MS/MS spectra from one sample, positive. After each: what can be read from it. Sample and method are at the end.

Scan(spectrum_id="F1", selected_ion_mz=298.1861, charge="1+", mz=np.array([69.0702,70.0654,81.0700,84.9599,87.0441,89.0599,91.0540,93.0700,95.0854,97.0648,99.0437,99.0804,103.0389,107.0852,109.0645,112.0869,114.0913,121.0860,131.0703,133.0862,135.0815,140.0680,141.0896,147.0651,147.0814,147.1778,165.0526,204.9326,207.1222,232.9277,235.1178,250.9381,253.1281,254.1334,278.1409,281.1364]), height=np.array([6,100,9,5,49,35,5,7,8,6,8,5,56,5,6,82,54,12,24,42,6,19,5,9,5,5,6,7,47,30,28,9,90,6,5,45]), assignment=["C5H9+","","C6H9+","","C4H7O2+","C4H9O2+","C7H7+","C7H9+","C7H11+","C6H9O+","C5H7O2+ (C7H21NO5 lost)","C6H11O+ (C6H17NO6 lost)","C4H7O3+ (C8H21NO4 lost)","C8H11+ (C4H17NO7 lost)","C7H9O+ (C5H19NO6 lost)","","","C5H13O3+ (C7H15NO4 lost)","C6H11O3+ (C6H17NO4 lost)","C6H13O3+ (C6H15NO4 lost)","","","","C6H11O4+ (C6H17NO3 lost)","C10H11O+ (C2H17NO6 lost)","","","","C9H19O5+ (C3H9NO2 lost)","","C10H19O6+ (C2H9NO lost)","","C10H21O7+ (C2H7N lost)","","",""])
ID: Ion formula probably C12H28NO7+. tR 69 s.

Scan(spectrum_id="F2", selected_ion_mz=343.1545, charge="1+", mz=np.array([62.0403,70.0655,73.0285,87.0443,89.0599,105.0335,106.0371,114.0037,140.0682,163.0754,164.0783,181.0493,288.3254,302.1359]), height=np.array([1,5,1,1,3,72,6,1,3,100,9,19,1,1]), assignment=["","","","","","C7H5O+","","","","C10H11O2+ (C10H12O3 lost)","","C9H9O4+ (C11H14O lost)","",""])
ID: Tentatively Di(propylene glycol) dibenzoate, CC(COCC(C)OC(=O)c1ccccc1)OC(=O)c1ccccc1 (C20H22O5, [M+H]+). tR 70 s.
Candidates for C20H22O5 [M+H]+, with the chance of each: Di(propylene glycol) dibenzoate, CC(COCC(C)OC(=O)c1ccccc1)OC(=O)c1ccccc1, p=60%; 2-(2-benzoyloxypropoxy)propyl benzoate, CC(COC(=O)c1ccccc1)OCC(C)OC(=O)c1ccccc1, p=11%; 3-(3-benzoyloxypropoxy)propyl benzoate, O=C(OCCCOCCCOC(=O)c1ccccc1)c1ccccc1, p=10%; 2-(1-benzoyloxypropan-2-yloxy)propyl benzoate, CC(COC(=O)c1ccccc1)OC(C)COC(=O)c1ccccc1, p=9%; something else, p=10%

Scan(spectrum_id="F3", selected_ion_mz=271.1152, charge="1+", mz=np.array([59.0496,70.0654,84.9599,87.0442,89.0598,95.0492,95.0855,97.1012,99.0443,103.0390,103.0754,114.0914,121.0858,123.0803,131.0703,133.0859,147.0439,147.0652,167.0705,174.8998,179.1184,181.0495,192.9105,197.0808,207.1227,210.9208,219.1228,220.9050,229.0388,235.1181,243.0537,248.9001,253.1285,254.1322,266.9097,271.1151]), height=np.array([3,2,6,30,20,2,2,2,2,34,2,100,10,2,13,20,3,3,9,2,2,5,6,5,13,3,3,2,3,6,2,6,17,2,2,47]), assignment=["","","","C4H7O2+ (C7H13NaO4 lost)","C4H9O2+ (C7H11NaO4 lost)","","","","","C4H7O3+ (C7H13NaO3 lost)","","","C5H13O3+ (C6H7NaO3 lost)","","C6H11O3+ (C5H9NaO3 lost)","C6H13O3+ (C5H7NaO3 lost)","","","C9H11O3+ (C2H9NaO3 lost)","","","","","C10H13O4+ (CH7NaO2 lost)","C9H19O5+ (C2HNaO lost)","","","","","C10H19O6+ (CHNa lost)","","","","","","precursor"])
ID: Ion formula probably C11H20NaO6+. A better scan would help confirm this. tR 71 s.

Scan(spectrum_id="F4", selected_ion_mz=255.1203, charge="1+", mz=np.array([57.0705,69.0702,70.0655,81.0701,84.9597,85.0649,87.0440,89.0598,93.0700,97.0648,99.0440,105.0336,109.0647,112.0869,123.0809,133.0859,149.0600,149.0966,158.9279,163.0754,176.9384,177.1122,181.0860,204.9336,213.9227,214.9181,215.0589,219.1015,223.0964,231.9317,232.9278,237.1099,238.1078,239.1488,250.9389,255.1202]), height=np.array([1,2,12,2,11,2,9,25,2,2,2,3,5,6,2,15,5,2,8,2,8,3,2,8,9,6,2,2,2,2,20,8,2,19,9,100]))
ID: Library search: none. Formula: undetermined. Mass differences fit H2O to 237.1099. Small ions: 112.0869 C5H10N3+, 93.0700 C7H9+, 89.0598 C4H9O2+, 87.0440 C4H7O2+, 85.0649 C5H9O+, 81.0701 C6H9+, 70.0655 C4H8N+, 69.0702 C5H9+, 57.0705 C4H9+. Commonly read as 89.0598 (polyethylene glycol unit), 70.0655 (proline immonium), though other structures fit. tR 73 s.

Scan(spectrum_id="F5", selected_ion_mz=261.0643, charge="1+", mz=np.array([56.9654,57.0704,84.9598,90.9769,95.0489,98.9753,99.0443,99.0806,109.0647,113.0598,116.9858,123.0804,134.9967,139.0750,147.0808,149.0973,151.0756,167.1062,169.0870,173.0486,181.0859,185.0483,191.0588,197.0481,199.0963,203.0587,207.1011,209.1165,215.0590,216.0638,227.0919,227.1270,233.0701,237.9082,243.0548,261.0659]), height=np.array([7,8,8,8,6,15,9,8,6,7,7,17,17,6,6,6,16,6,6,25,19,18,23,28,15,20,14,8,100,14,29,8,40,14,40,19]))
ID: Reads as metal adduct ion. tR 73 s.

Scan(spectrum_id="F6", selected_ion_mz=237.0731, charge="1+", mz=np.array([55.9350,84.9598,87.0442,93.0699,95.0492,95.0854,97.0648,99.0443,99.0806,105.0336,109.0649,115.0753,121.0652,123.0808,135.0807,149.0600,149.0960,151.0397,155.1068,161.0963,163.0752,172.9526,175.0735,177.0545,177.0907,183.9125,191.0698,191.1062,197.0481,201.9217,203.9385,213.9220,215.0219,215.0591,220.1696,237.0737]), height=np.array([4,4,18,5,5,3,4,3,4,12,11,3,3,4,4,3,3,3,5,3,5,5,3,3,3,10,4,3,3,4,4,25,3,18,4,100]), assignment=["","","C4H7O2+ (C6H7NaO3 lost)","C7H9+ (C3H5NaO5 lost)","C6H7O+ (C4H7NaO4 lost)","C7H11+ (C3H3NaO5 lost)","C6H9O+ (C4H5NaO4 lost)","C5H7O2+ (C5H7NaO3 lost)","C6H11O+ (C4H3NaO4 lost)","C7H5O+ (C3H9NaO4 lost)","C7H9O+ (C3H5NaO4 lost)","C6H11O2+ (C4H3NaO3 lost)","C8H9O+ (C2H5NaO4 lost)","C8H11O+ (C2H3NaO4 lost)","C9H11O+ (CH3NaO4 lost)","C9H9O2+ (CH5NaO3 lost)","","C8H7O3+ (C2H7NaO2 lost)","","","C10H11O2+ (H3NaO3 lost)","","C9H12NaO2+ (CH2O3 lost)","C10H9O3+ (H5NaO2 lost)","","","","","","","","","","","","precursor"])
ID: C10H14NaO5+; most likely C10H14O5 as [M+Na]+. No structure assigned. tR 75 s.

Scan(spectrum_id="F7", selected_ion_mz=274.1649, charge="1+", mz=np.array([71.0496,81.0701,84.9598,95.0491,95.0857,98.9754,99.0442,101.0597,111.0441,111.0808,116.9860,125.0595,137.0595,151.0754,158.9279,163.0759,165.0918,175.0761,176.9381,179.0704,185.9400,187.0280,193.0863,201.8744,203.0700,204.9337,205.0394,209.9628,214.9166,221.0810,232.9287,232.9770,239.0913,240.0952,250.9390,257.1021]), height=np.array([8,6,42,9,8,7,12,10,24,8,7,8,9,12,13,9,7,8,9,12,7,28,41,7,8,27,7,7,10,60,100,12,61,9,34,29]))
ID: Ion formula probably C13H24NO5+. Some main peaks are unassigned, so the spectrum may be mixed. tR 75 s.

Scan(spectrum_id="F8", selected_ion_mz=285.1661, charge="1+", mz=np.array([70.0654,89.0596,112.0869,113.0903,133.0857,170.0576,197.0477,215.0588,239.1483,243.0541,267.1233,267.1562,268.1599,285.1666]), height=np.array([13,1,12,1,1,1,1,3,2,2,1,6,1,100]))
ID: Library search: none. Formula: undetermined. Mass differences fit H2O to 267.1562. Small ions: 89.0596 C4H9O2+, 70.0654 C4H8N+. Commonly read as 70.0654 (proline immonium), though other structures fit. tR 75 s.

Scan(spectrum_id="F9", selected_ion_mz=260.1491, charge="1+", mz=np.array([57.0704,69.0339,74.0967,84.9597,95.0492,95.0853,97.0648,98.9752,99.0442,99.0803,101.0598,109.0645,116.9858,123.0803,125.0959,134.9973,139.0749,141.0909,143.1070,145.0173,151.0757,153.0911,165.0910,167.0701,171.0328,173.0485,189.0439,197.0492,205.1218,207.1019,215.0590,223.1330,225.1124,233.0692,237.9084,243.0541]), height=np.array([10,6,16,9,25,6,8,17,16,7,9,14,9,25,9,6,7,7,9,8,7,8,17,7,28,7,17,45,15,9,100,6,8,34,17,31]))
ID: Ion formula probably C12H22NO5+. A better scan would help confirm this. Some main peaks are unassigned, so the spectrum may be mixed. tR 76 s.

Scan(spectrum_id="F10", selected_ion_mz=209.0786, charge="1+", mz=np.array([55.0183,71.0494,84.9599,85.0648,87.0443,91.0542,93.0699,95.0492,95.0856,99.0440,102.9702,105.0335,105.0699,107.0857,109.0649,121.0648,121.1012,123.0804,125.9863,133.1015,135.0801,143.9970,149.0596,149.0959,151.0755,151.1117,155.1071,163.1117,177.0547,184.9692,186.9648,191.0694,191.1065,191.1430,192.1026,209.0787]), height=np.array([4,7,18,3,7,3,4,4,4,7,4,4,3,5,7,4,4,9,3,5,4,6,5,4,9,9,3,4,5,7,4,3,3,3,3,100]), assignment=["C3H3O+ (C6H11NaO3 lost)","C4H7O+ (C5H7NaO3 lost)","","C5H9O+ (C4H5NaO3 lost)","C4H7O2+ (C5H7NaO2 lost)","C7H7+ (C2H7NaO4 lost)","C7H9+ (C2H5NaO4 lost)","C6H7O+ (C3H7NaO3 lost)","C7H11+ (C2H3NaO4 lost)","C5H7O2+ (C4H7NaO2 lost)","","C7H5O+ (C2H9NaO3 lost)","C8H9+ (CH5NaO4 lost)","C8H11+ (CH3NaO4 lost)","C7H9O+ (C2H5NaO3 lost)","C8H9O+ (CH5NaO3 lost)","","C8H11O+ (CH3NaO3 lost)","","","C9H11O+ (H3NaO3 lost)","","C9H9O2+ (H5NaO2 lost)","","C9H11O2+ (H3NaO2 lost)","","","","","","","","","","","precursor"])
ID: Ion formula probably C9H14NaO4+. tR 76 s.

Scan(spectrum_id="F11", selected_ion_mz=279.0844, charge="1+", mz=np.array([53.9770,57.0703,57.9819,79.0545,84.9598,85.0285,93.0696,95.0490,99.0439,101.0599,109.0652,121.0642,149.0235,179.1071,181.1217,197.1176,206.2422,207.1012,213.9235,243.1226,243.9579,256.9085,261.0757,279.0841]), height=np.array([2,5,2,2,4,3,3,3,3,4,3,2,44,2,2,3,2,3,4,2,2,3,3,100]), assignment=["","C4H9+","","C6H7+","","C4H5O2+ (C8H11NaO4 lost)","C7H9+ (C5H7NaO6 lost)","C6H7O+ (C6H9NaO5 lost)","C5H7O2+ (C7H9NaO4 lost)","C5H9O2+ (C7H7NaO4 lost)","C7H9O+ (C5H7NaO5 lost)","C8H9O+ (C4H7NaO5 lost)","C8H5O3+ (C4H11NaO3 lost)","","","","","","","","","","","precursor"])
ID: C12H16NaO6+; most likely C12H16O6 as [M+Na]+. No structure assigned. A better scan would help confirm this. tR 76 s.

Scan(spectrum_id="F12", selected_ion_mz=248.1858, charge="1+", mz=np.array([69.0337,70.0654,81.0701,84.9596,85.0648,89.0234,95.0490,95.0854,99.0443,107.0856,109.0648,111.0804,112.0870,121.1011,123.0803,124.0871,125.0595,125.0960,129.0546,131.0853,137.0595,139.1118,149.0964,150.0674,151.0392,153.0910,155.0702,161.0964,167.1069,168.1102,181.0841,185.1175,195.0652,195.1021,213.0754,213.1123]), height=np.array([5,15,7,5,66,12,13,12,13,13,20,12,7,33,7,23,5,13,7,5,12,15,13,6,5,18,19,22,100,13,13,31,7,19,12,22]), assignment=["C4H5O+ (C8H21NO3 lost)","","C6H9+ (C6H17NO4 lost)","","C5H9O+ (C7H17NO3 lost)","C3H5O3+ (C9H21NO lost)","C6H7O+ (C6H19NO3 lost)","C7H11+ (C5H15NO4 lost)","C5H7O2+ (C7H19NO2 lost)","C8H11+ (C4H15NO4 lost)","C7H9O+ (C5H17NO3 lost)","C7H11O+ (C5H15NO3 lost)","","C9H13+ (C3H13NO4 lost)","C8H11O+ (C4H15NO3 lost)","","C7H9O2+ (C5H17NO2 lost)","C8H13O+ (C4H13NO3 lost)","C6H9O3+ (C6H17NO lost)","C10H11+ (C2H15NO4 lost)","","C9H15O+ (C3H11NO3 lost)","C10H13O+ (C2H13NO3 lost)","","","C9H13O2+ (C3H13NO2 lost)","","","C10H15O2+ (C2H11NO2 lost)","","","C10H17O3+ (C2H9NO lost)","","","",""])
ID: C12H26NO4+; most likely C12H22O4 as [M+NH4]+. No structure assigned. tR 77 s.

Scan(spectrum_id="F13", selected_ion_mz=197.0798, charge="1+", mz=np.array([56.9652,67.0547,71.0494,73.0287,81.0700,85.0284,93.0702,95.0492,95.0856,99.0440,105.0335,105.0697,109.0648,109.1013,111.0440,113.9634,119.0854,123.0807,125.0600,131.9508,133.1012,137.0598,137.0959,149.9616,151.0389,151.0756,151.1119,155.0576,165.0547,170.0809,172.9772,174.9851,175.0276,179.0697,179.1059,197.0797]), height=np.array([17,15,14,25,24,17,26,51,24,25,18,15,66,19,17,14,15,33,26,16,23,100,25,18,61,61,15,18,19,66,15,56,14,59,31,68]), assignment=["","C5H7+ (C5H6O4 lost)","C4H7O+ (C6H6O3 lost)","C3H5O2+ (C7H8O2 lost)","C6H9+ (C4H4O4 lost)","C4H5O2+ (C6H8O2 lost)","C7H9+ (C3H4O4 lost)","C6H7O+ (C4H6O3 lost)","C7H11+ (C3H2O4 lost)","C5H7O2+ (C5H6O2 lost)","C7H5O+ (C3H8O3 lost)","C8H9+ (C2H4O4 lost)","C7H9O+ (C3H4O3 lost)","C8H13+ (C2O4 lost)","C6H7O2+ (C4H6O2 lost)","","C9H11+ (CH2O4 lost)","C8H11O+ (C2H2O3 lost)","C7H9O2+ (C3H4O2 lost)","","","C8H9O2+ (C2H4O2 lost)","","","C8H7O3+ (C2H6O lost)","C9H11O2+ (CH2O2 lost)","","","C9H9O3+ (CH4O lost)","","","","","C10H11O3+ (H2O lost)","","precursor"])
ID: C10H13O4+; most likely C10H12O4 as [M+H]+. No structure assigned. tR 77 s.

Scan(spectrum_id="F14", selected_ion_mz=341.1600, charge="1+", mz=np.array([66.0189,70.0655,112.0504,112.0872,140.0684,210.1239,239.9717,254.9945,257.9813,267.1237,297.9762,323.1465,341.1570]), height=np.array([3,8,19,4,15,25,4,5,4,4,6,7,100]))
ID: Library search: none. Tentative formulas, best first: C18H21N4O3+ 0.21. Small ions: 112.0504 C4H6N3O+, 70.0655 C4H8N+. Commonly read as 70.0655 (proline immonium), though other structures fit. tR 77 s.

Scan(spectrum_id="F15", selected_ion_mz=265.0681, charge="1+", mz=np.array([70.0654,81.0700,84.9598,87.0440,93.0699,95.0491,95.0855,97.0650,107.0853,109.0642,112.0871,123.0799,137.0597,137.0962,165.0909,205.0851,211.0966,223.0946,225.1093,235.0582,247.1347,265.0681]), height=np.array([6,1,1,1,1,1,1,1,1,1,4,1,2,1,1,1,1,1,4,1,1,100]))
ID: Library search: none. Formula: undetermined. Mass differences fit CH2O to 235.0582. Small ions: 137.0962 C9H13O+, 107.0853 C8H11+, 97.0650 C6H9O+, 95.0855 C7H11+, 93.0699 C7H9+, 87.0440 C4H7O2+, 81.0700 C6H9+, 70.0654 C4H8N+. Commonly read as 70.0654 (proline immonium), though other structures fit. tR 78 s.

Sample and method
Organism: Homo sapiens
MS platform: Q Exactive
Run details: time: day 6; method: C18 reverse phase, positive ESI, Q Exactive; extract: ethanol-water (9:1); material: arm skin swab
Keywords: SEED, untargeted metabolomics, fecal
Accession: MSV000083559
